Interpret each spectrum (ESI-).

{"SpectrumId": 1, "PrecursorCharge": "1-", "Precursor": 201.0773, "peak_list": {"57.035": [15, "C3H5O-"], "59.014": [37, "C2H3O2-"], "87.009": [100, "C3H3O3-"], "97.066": [9, "C6H9O-"], "99.045": [14, "C5H7O2-"], "103.004": [19, "C3H3O4-"], "113.061": [31, "C6H9O2-"], "116.929": 23, "139.077": [12, "C8H11O2-"], "139.113": 84, "157.087": [21, "C8H13O3-"], "183.102": 27, "201.078": [72, "C9H13O5- (precursor)"]}}
Annotation: Tentative composition C9H13O5-. This scan alone may not settle the call. Confidence 0.83. The spectrum may be mixed. Elutes at 287 s. Energy setting: 28.

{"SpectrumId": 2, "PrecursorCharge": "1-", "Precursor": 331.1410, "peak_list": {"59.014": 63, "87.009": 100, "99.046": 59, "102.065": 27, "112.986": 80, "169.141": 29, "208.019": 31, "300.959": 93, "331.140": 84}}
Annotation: Tentative composition C15H23O8-. This spectrum alone may not be enough to confirm it. The spectrum may be mixed. Elutes at 287 s. Energy setting: 28.

{"SpectrumId": 3, "PrecursorCharge": "1-", "Precursor": 323.2602, "peak_list": {"113.097": [1, "C7H13O-"], "207.174": 1, "216.248": 3, "223.170": [12, "C14H23O2-"], "305.250": [20, "C20H33O2-"], "323.260": [100, "C20H35O3- (precursor)"]}}
Annotation: A weak lead: FA 20:2;O, C20H36O3, [M-H]-. Confidence 0.68. Elutes at 289 s. Energy setting: 28.

{"SpectrumId": 4, "PrecursorCharge": "1-", "Precursor": 439.3439, "peak_list": {"59.014": [53, "C2H3O2-"], "69.928": 4, "87.008": [3, "C3H3O3-"], "97.067": [4, "C6H9O-"], "112.986": 6, "113.061": [4, "C6H9O2-"], "207.102": 7, "213.180": 16, "242.218": 4, "245.007": 4, "300.948": 5, "300.982": 7, "377.343": [7, "C25H45O2-"], "379.324": [7, "C24H43O3-"], "403.190": 4, "421.331": 5, "439.344": [100, "C26H47O5- (precursor)"]}}
Annotation: Ion formula C26H47O5-; adduct and structure open. This scan alone may not settle the call. Confidence 0.94. Elutes at 289 s. Energy setting: 28.

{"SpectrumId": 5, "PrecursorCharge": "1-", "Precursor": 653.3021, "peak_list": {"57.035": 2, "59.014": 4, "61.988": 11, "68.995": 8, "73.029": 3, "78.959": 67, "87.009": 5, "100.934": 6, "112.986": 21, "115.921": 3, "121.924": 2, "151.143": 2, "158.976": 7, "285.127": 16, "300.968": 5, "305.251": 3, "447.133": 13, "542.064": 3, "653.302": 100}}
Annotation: By mass alone: 87.009 C3H3O3-, 59.014 C2H3O2-. Elutes at 291 s. Energy setting: 28.

{"SpectrumId": 6, "PrecursorCharge": "1-", "Precursor": 366.2655, "peak_list": {"69.023": 3, "72.045": [4, "C3H6NO-"], "74.024": [56, "C2H4NO2-"], "88.981": 3, "95.986": 3, "104.036": [16, "C3H6NO3-"], "106.950": 3, "223.243": [4, "C16H31-"], "292.265": [4, "C19H34NO-"], "300.967": 10, "304.266": [17, "C20H34NO-"], "318.244": [16, "C20H32NO2-"], "336.255": [30, "C20H34NO3-"], "348.262": 4, "366.266": [100, "C21H36NO4- (precursor)"]}}
Annotation: A weak lead: FA 18:2 amide of serine, C21H37NO4, [M-H]-. Confidence 0.59. Elutes at 291 s. Energy setting: 28.

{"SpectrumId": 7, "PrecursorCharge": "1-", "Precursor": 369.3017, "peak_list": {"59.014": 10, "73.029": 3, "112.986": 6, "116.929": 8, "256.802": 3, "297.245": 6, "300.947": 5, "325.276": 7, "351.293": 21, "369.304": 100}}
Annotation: By mass alone: 73.029 C3H5O2-, 59.014 C2H3O2-. The spectrum may be mixed. Elutes at 291 s. Energy setting: 28.

{"SpectrumId": 8, "PrecursorCharge": "1-", "Precursor": 317.2130, "peak_list": {"57.035": [8, "C3H5O-"], "59.014": [33, "C2H3O2-"], "69.034": [3, "C4H5O-"], "71.013": [10, "C3H3O2-"], "83.050": [5, "C5H7O-"], "87.009": [10, "C3H3O3-"], "97.067": [2, "C6H9O-"], "99.046": [6, "C5H7O2-"], "109.066": [5, "C7H9O-"], "110.074": 2, "111.046": [4, "C6H7O2-"], "112.986": 6, "129.056": [11, "C6H9O3-"], "143.072": [3, "C7H11O3-"], "163.150": [9, "C12H19-"], "167.071": [3, "C9H11O3-"], "177.166": [3, "C13H21-"], "203.181": [12, "C15H23-"], "213.771": 9, "245.190": 3, "253.108": 5, "271.120": 10, "273.225": 9, "299.203": [4, "C20H27O2-"], "300.953": 6, "317.213": [100, "C20H29O3- (precursor)"]}}
Annotation: A weak lead: FA 20:5;O, C20H30O3, [M-H]-. Confidence 0.57. The spectrum may be mixed. Elutes at 291 s. Energy setting: 28.

{"SpectrumId": 9, "PrecursorCharge": "1-", "Precursor": 311.2602, "peak_list": {"57.035": [4, "C3H5O-"], "59.014": [2, "C2H3O2-"], "169.123": [7, "C10H17O2-"], "171.104": [2, "C9H15O3-"], "174.957": 3, "181.123": 2, "267.198": [3, "C16H27O3-"], "267.231": 2, "293.212": 7, "293.249": [9, "C19H33O2-"], "300.958": 5, "311.260": [100, "C19H35O3- (precursor)"]}}
Annotation: Ion C19H35O3-, likely [M-H]- of C19H36O3; structure open. Likely class: Fatty Acyls. Confidence 0.83. The spectrum may be mixed. Elutes at 292 s. Energy setting: 28.

{"SpectrumId": 10, "PrecursorCharge": "1-", "Precursor": 469.3542, "peak_list": {"57.035": [56, "C3H5O-"], "59.014": [72, "C2H3O2-"], "61.988": 20, "68.995": 48, "87.009": [25, "C3H3O3-"], "99.046": [46, "C5H7O2-"], "112.986": 100, "113.025": [31, "C5H5O3-"], "255.195": 22, "277.176": 24, "297.243": [87, "C18H33O3-"], "311.261": [38, "C19H35O3-"], "337.273": 19, "339.291": [26, "C21H39O3-"], "353.268": 29, "373.189": 23, "395.318": [24, "C24H43O4-"], "409.330": 44, "411.312": [27, "C24H43O5-"], "443.379": 19, "451.343": [39, "C27H47O5-"]}}
Annotation: Tentative composition C27H49O6-. Confidence 0.80. The spectrum may be mixed. Elutes at 292 s. Energy setting: 28.

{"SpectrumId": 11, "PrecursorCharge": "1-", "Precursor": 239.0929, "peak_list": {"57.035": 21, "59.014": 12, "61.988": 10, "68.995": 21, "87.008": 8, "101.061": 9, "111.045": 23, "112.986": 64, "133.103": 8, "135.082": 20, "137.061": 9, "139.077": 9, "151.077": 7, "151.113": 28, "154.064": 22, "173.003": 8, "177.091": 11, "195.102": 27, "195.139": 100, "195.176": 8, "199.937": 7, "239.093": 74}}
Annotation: Ion formula C12H15O5-; adduct and structure open. The spectrum may be mixed. Elutes at 293 s. Energy setting: 28.

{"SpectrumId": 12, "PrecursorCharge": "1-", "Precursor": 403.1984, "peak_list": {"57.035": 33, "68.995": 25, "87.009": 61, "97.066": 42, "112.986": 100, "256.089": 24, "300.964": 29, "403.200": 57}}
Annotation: By mass alone: 97.066 C6H9O-, 87.009 C3H3O3-, 57.035 C3H5O-. Elutes at 294 s. Energy setting: 28.

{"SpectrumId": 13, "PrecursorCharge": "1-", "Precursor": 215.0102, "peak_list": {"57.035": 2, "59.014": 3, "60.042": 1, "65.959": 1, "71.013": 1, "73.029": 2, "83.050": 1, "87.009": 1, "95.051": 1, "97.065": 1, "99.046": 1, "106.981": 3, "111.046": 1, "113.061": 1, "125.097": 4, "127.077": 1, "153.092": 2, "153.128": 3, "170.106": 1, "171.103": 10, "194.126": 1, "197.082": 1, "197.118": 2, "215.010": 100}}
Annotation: By mass alone: 111.046 C6H7O2-, 99.046 C5H7O2-, 87.009 C3H3O3-, 83.050 C5H7O-, 59.014 C2H3O2-, 57.035 C3H5O-. The spectrum may be mixed. Elutes at 294 s. Energy setting: 28.

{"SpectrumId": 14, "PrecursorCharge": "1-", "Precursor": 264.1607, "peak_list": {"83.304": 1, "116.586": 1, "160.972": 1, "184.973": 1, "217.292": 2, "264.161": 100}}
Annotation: Tentative composition C15H22NO3-. This scan alone may not settle the call. Elutes at 297 s. Energy setting: 28.

{"SpectrumId": 15, "PrecursorCharge": "1-", "Precursor": 418.3083, "peak_list": {"68.008": 3, "110.073": [49, "C5H8N3-"], "154.063": [49, "C6H8N3O2-"], "162.937": 3, "212.965": 14, "281.248": [5, "C18H33O2-"], "300.955": 5, "300.989": 3, "320.258": 4, "356.309": [7, "C23H38N3-"], "374.318": [7, "C23H40N3O-"], "418.309": [100, "C24H40N3O3- (precursor)"]}}
Annotation: A weak lead: FA 18:1 amide of histidine, C24H41N3O3, [M-H]-. Confidence 0.51. Elutes at 299 s. Energy setting: 28.

{"SpectrumId": 16, "PrecursorCharge": "1-", "Precursor": 321.2442, "peak_list": {"57.035": [4, "C3H5O-"], "59.014": [4, "C2H3O2-"], "67.073": 2, "81.889": 2, "115.041": [16, "C5H7O3-"], "144.837": 2, "205.197": [2, "C15H25-"], "214.063": 6, "275.152": 4, "300.962": 5, "303.234": [7, "C20H31O2-"], "321.244": [100, "C20H33O3- (precursor)"]}}
Annotation: Ion C20H33O3-, likely [M-H]- of C20H34O3; structure open. Confidence 0.95. Elutes at 299 s. Energy setting: 28.

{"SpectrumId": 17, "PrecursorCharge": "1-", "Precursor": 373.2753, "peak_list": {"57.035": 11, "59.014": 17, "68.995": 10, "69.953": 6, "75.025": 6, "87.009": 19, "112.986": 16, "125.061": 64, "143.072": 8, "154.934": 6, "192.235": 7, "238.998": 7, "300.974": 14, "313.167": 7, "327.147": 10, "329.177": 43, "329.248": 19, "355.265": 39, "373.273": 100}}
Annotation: Mass differences fit H2O to 355.265. By mass alone: 143.072 C7H11O3-, 125.061 C7H9O2-, 87.009 C3H3O3-, 59.014 C2H3O2-, 57.035 C3H5O-. The spectrum may be mixed. Elutes at 300 s. Energy setting: 28.

{"SpectrumId": 18, "PrecursorCharge": "1-", "Precursor": 451.3436, "peak_list": {"255.234": [11, "C16H31O2-"], "300.956": 5, "407.354": [100, "C26H47O3-"], "408.358": 11, "433.330": 5, "451.344": [89, "C27H47O5- (precursor)"]}}
Annotation: Tentative composition C27H47O5-. This scan alone may not settle the call. Confidence 0.76. Elutes at 300 s. Energy setting: 28.

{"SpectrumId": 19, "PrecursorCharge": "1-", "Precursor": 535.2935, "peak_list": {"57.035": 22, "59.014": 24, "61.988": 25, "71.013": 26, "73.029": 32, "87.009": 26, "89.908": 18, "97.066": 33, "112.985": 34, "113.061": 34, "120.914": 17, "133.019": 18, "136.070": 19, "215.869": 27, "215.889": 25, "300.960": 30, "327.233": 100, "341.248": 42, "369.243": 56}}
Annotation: By mass alone: 113.061 C6H9O2-, 97.066 C6H9O-, 87.009 C3H3O3-, 59.014 C2H3O2-, 57.035 C3H5O-. Ranked ion formulas (unconfirmed): C30H39N4O5- (score 0.10, explains 63%). Elutes at 301 s. Energy setting: 28.

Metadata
Organism: Mus musculus
Mass spectrometer: Thermo Q Exactive HF hybrid Orbitrap
Study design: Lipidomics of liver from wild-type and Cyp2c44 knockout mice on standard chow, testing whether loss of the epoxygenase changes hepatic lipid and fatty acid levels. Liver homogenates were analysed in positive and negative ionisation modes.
Material: liver
Medium: standard chow diet
Title: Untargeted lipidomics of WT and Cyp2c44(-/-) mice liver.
